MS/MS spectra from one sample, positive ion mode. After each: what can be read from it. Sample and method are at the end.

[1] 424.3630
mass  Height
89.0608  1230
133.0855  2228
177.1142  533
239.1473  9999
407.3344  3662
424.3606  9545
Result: [M+NH4]+ of C22H46O6; probably Laureth-5, CCCCCCCCCCCCOCCOCCOCCOCCOCCO or a near isomer. Class: Organooxygen compounds. Estimated probability 0.78. RT = 101 s.
Peak assignments: 424.3606 = precursor; 407.3344 = C22H47O6+ (NH3 lost); 239.1473 = C10H23O6+ (C12H27N lost)
Structure candidates for C22H46O6 [M+NH4]+, most likely first: Laureth-5, CCCCCCCCCCCCOCCOCCOCCOCCOCCO, p=0.78; CCCCCCCCCCC(C)OCCOCCOCCOCCOCCO, p=0.04; other, p=0.18

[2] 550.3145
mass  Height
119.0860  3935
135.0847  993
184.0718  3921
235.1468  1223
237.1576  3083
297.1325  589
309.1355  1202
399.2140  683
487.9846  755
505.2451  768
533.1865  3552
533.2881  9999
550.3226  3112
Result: Precursor loses NH3 to 533.2881. Ranked ion formulas (unconfirmed): C33H44NO6+ 0.51; C28H49NNaO6S+ 0.19. Under C33H44NO6+: main product ions: 533.2881 C33H41O6+, 399.2140 C24H31O5+, 297.1325 C15H21O6+, 235.1468 C18H19+, 119.0860 C9H11+. RT = 101 s

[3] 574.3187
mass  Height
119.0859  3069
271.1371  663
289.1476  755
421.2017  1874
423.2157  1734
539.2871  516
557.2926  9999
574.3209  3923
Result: Precursor loses NH3 to 557.2926. Low-mass fragments fit 119.0859 C9H11+. Ranked ion formulas (unconfirmed): C32H48NO6S+ 0.09. RT = 102 s

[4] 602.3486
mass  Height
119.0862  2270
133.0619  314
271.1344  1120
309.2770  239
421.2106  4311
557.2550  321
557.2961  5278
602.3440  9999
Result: Precursor loses C2H7N to 557.2961. Low-mass fragments fit 119.0862 C9H11+. RT = 104 s

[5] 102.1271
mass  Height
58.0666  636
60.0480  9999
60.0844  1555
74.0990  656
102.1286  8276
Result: Best ion formula, uncertain: C6H16N+. May be an in-source fragment. RT = 106 s

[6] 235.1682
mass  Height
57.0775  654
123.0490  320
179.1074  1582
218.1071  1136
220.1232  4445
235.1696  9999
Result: Best ion formula, uncertain: C15H23O2+. RT = 106 s

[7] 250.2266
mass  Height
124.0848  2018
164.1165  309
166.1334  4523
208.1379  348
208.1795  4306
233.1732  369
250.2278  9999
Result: C15H28N3+; most likely C15H27N3 as [M+H]+. No structure assigned. Estimated probability 0.87. RT = 106 s.
Peak assignments: 250.2278 = precursor; 208.1795 = C12H22N3+ (C3H6 lost); 166.1334 = C9H16N3+ (C6H12 lost)

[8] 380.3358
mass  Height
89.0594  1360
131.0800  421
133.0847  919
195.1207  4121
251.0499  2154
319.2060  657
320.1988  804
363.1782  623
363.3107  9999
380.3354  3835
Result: [M+NH4]+ of C20H42O5; probably 3,6,9,12-Tetraoxatetracosan-1-ol, CCCCCCCCCCCCOCCOCCOCCOCCO or a near isomer. Class: Organooxygen compounds. Estimated probability 0.75. RT = 107 s.
Peak assignments: 380.3354 = precursor; 363.3107 = C20H43O5+ (NH3 lost)
Structure candidates for C20H42O5 [M+NH4]+, most likely first: 3,6,9,12-Tetraoxatetracosan-1-ol, CCCCCCCCCCCCOCCOCCOCCOCCO, p=0.75; 2-[2-[2-[2-(3-methylundecoxy)ethoxy]ethoxy]ethoxy]ethanol, CCCCCCCCC(C)CCOCCOCCOCCOCCO, p=0.03; other, p=0.22

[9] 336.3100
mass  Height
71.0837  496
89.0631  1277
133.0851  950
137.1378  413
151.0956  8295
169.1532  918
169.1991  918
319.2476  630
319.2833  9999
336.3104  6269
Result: Tentatively Triethylene Glycol Monododecyl Ether, CCCCCCCCCCCCOCCOCCOCCO or a related isomer (C18H38O4, [M+NH4]+). Class: Organooxygen compounds. Estimated probability 0.64. RT = 109 s.
Peak assignments: 336.3104 = precursor; 319.2833 = C18H39O4+ (NH3 lost); 151.0956 = C6H15O4+ (C12H27N lost)
Structure candidates for C18H38O4 [M+NH4]+, most likely first: Triethylene Glycol Monododecyl Ether, CCCCCCCCCCCCOCCOCCOCCO, p=0.64; 2-[2-[2-(10-methylundecoxy)ethoxy]ethoxy]ethanol, CC(C)CCCCCCCCCOCCOCCOCCO, p=0.07; 2-[2-[2-(3-methylundecoxy)ethoxy]ethoxy]ethanol, CCCCCCCCC(C)CCOCCOCCOCCO, p=0.04; 2-[2-[2-(9-methylundecoxy)ethoxy]ethoxy]ethanol, CCC(C)CCCCCCCCOCCOCCOCCO, p=0.04; other, p=0.21

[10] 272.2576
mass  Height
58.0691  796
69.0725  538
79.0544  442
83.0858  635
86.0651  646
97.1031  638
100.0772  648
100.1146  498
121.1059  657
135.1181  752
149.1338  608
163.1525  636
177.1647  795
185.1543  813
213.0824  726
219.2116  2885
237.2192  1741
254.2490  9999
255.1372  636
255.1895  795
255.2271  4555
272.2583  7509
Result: C16H34NO2+; most likely C16H33NO2 as [M+H]+. No structure assigned. This scan alone may not settle the call. Estimated probability 0.70. RT = 111 s.
Peak assignments: 272.2583 = precursor; 254.2490 = C16H32NO+ (H2O lost); 237.2192 = C16H29O+ (H2O + NH3 lost); 219.2116 = C16H27+ (2 H2O + NH3 lost); 185.1543 = C11H21O2+ (C5H13N lost); 177.1647 = C13H21+ (C3H13NO2 lost); 149.1338 = C11H17+ (C5H17NO2 lost); 135.1181 = C10H15+ (C6H19NO2 lost); 83.0858 = C6H11+ (C10H23NO2 lost); 79.0544 = C6H7+ (C10H27NO2 lost)

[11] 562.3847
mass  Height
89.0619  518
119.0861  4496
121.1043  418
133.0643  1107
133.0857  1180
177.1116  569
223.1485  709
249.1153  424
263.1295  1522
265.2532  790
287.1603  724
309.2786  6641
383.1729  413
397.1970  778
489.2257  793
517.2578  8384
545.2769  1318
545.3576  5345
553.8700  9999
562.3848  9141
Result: Precursor loses NH3 to 545.3576. Low-mass fragments fit 119.0861 C9H11+. RT = 113 s

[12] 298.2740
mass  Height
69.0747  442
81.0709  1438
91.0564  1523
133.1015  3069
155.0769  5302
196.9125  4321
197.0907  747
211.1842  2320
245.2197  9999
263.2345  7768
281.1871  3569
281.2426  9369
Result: Low-mass fragments fit 81.0709 C6H9+. RT = 114 s

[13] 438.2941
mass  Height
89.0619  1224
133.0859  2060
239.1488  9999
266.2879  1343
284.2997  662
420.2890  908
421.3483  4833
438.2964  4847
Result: Best ion formula, uncertain: C21H45NO6P+. RT = 120 s

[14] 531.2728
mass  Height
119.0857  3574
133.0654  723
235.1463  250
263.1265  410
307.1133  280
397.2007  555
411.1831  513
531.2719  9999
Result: Best ion formula, uncertain: C33H39O6+. This ion alone may not settle the call. Estimated probability 0.84. RT = 123 s.
Peak assignments: 531.2719 = precursor; 411.1831 = C24H27O6+ (C9H12 lost); 397.2007 = C24H29O5+ (C9H10O lost); 263.1265 = C15H19O4+; 235.1463 = C18H19+; 133.0654 = C9H9O+; 119.0857 = C9H11+

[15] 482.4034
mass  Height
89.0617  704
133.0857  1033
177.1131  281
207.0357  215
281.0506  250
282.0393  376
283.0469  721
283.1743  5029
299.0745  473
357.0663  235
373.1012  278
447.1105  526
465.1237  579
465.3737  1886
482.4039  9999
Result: Best ion formula, uncertain: C25H56NO7+. The call may need more than this one scan. Estimated probability 0.57. RT = 124 s.
Peak assignments: 482.4039 = precursor; 283.1743 = C12H27O7+ (C13H29N lost)
Structure candidates for C25H52O7 [M+NH4]+, most likely first: CCCCCCCCCCCCCOCCOCCOCCOCCOCCOCCO, p=0.14; CCCCCCCCCCCC(C)OCCOCCOCCOCCOCCOCCO (in silico), p=0.05; other, p=0.81

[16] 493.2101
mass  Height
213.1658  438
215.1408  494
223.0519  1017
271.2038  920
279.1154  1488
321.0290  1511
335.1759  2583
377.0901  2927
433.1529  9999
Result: Ranked ion formulas (unconfirmed): C31H29N2O4+ 0.09. RT = 124 s

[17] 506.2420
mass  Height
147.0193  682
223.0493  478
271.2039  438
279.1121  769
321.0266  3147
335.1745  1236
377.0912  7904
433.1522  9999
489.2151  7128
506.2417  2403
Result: C23H42NO7P2+; most likely C23H38O7P2 as [M+NH4]+. No structure assigned. Estimated probability 0.81. RT = 124 s.
Peak assignments: 506.2417 = precursor; 489.2151 = C23H39O7P2+ (NH3 lost); 433.1522 = C19H31O7P2+ (C4H11N lost); 377.0912 = C15H23O7P2+ (C8H19N lost); 321.0266 = C11H15O7P2+ (C12H27N lost); 271.2039 = C19H27O+; 223.0493 = C4H17O6P2+; 147.0193 = C5H8O3P+
Structure candidates for C23H38O7P2 [M+NH4]+, most likely first: CC(C)(C)c1cc(C(C)(C)C)c(OP2OCC3(CO2)COP(=O)(O)OC3)c(C(C)(C)C)c1 (in silico), p=0.18; other, p=0.82

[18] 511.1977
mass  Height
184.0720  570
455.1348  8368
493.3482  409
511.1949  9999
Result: C23H38NaO7P2+; most likely C23H38O7P2 as [M+Na]+. No structure assigned. This ion alone may not settle the call. Estimated probability 0.76. RT = 125 s.
Peak assignments: 511.1949 = precursor; 455.1348 = C19H30NaO7P2+ (C4H8 lost)

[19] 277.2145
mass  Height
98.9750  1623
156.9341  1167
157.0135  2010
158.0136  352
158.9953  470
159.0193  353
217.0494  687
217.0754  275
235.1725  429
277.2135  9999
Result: Ion formula C16H30NaO2+; adduct and structure open. This ion alone may not settle the call. RT = 126 s

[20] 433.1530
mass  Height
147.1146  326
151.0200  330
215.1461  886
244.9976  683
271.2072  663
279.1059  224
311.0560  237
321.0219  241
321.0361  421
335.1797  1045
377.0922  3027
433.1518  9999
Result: Precursor loses C4H8 to 377.0922, H3PO4 to 335.1797. RT = 127 s

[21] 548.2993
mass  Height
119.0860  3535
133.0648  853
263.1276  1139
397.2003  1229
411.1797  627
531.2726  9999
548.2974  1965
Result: C33H42NO6+; most likely C33H38O6 as [M+NH4]+. No structure assigned. Estimated probability 0.90. RT = 127 s.
Peak assignments: 548.2974 = precursor; 531.2726 = C33H39O6+ (NH3 lost); 411.1797 = C24H27O6+ (C9H15N lost); 397.2003 = C24H29O5+ (C9H13NO lost); 263.1276 = C15H19O4+; 133.0648 = C9H9O+; 119.0860 = C9H11+

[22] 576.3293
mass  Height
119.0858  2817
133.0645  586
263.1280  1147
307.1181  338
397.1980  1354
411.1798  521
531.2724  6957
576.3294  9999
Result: Precursor loses C2H7N to 531.2724. Low-mass fragments fit 119.0858 C9H11+. Ranked ion formulas (unconfirmed): C35H46NO6+ 0.16. RT = 127 s

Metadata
Sample origin: Homo sapiens
Sample metadata: time: 7 days; method: positive ion mode; material: white adipose tissue; dose: 1 uM
Title: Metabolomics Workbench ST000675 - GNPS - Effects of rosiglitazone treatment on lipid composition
